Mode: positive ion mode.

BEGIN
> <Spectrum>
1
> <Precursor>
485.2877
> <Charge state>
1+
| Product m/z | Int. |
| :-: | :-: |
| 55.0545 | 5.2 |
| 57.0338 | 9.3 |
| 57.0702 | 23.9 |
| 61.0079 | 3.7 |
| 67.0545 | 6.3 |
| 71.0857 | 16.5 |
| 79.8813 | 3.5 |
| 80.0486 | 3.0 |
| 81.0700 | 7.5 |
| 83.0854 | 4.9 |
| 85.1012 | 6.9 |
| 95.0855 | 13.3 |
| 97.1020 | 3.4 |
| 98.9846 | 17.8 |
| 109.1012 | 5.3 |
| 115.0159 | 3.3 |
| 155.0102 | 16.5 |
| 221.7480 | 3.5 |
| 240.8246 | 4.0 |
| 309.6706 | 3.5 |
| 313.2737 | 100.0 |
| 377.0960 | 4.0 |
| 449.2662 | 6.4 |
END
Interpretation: Tentatively the lipid LPG 16:0 (C22H45O9P, [M+H]+). (p = 0.67). Eluted at 6.3 min.

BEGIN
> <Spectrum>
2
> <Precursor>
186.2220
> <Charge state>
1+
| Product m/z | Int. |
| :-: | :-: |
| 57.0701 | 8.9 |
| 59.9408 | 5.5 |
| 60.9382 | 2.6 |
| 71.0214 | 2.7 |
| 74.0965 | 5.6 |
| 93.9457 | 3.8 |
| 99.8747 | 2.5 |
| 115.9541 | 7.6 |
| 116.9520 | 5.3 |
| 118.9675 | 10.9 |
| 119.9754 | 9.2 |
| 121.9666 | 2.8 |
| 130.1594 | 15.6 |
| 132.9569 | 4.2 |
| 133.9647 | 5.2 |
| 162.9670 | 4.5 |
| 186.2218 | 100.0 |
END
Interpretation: Mass differences fit C4H8 to 130.1594. Ion formula C12H28N+; adduct and structure open. Eluted at 6.3 min.

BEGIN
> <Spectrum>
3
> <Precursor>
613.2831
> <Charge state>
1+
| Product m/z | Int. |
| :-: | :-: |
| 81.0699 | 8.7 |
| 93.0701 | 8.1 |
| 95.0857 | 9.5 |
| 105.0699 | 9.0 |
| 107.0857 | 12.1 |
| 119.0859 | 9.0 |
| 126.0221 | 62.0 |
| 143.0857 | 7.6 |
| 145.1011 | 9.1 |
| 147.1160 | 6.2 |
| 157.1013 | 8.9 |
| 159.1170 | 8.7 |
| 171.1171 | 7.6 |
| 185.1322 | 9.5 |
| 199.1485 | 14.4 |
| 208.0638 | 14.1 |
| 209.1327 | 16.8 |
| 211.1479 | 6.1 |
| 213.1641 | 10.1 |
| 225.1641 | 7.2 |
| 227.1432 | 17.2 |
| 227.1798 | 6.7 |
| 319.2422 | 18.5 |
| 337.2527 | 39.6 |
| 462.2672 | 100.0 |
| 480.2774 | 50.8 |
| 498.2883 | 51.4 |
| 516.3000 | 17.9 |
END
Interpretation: Fragments: 516.3000 C26H46NO7S+, 227.1432 C16H19O+, 199.1485 C15H19+, 126.0221 C2H8NO3S+. Ion formula C26H49N2O10S2+; adduct and structure open. (p = 0.97). Eluted at 6.4 min.

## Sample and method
Organism: Mus musculus
MS platform: Q Exactive
Method: Q Exactive
Strain: C57BL/6J
Material: feces
Project: Hyperglycemic Gut Antibiotic Resilience
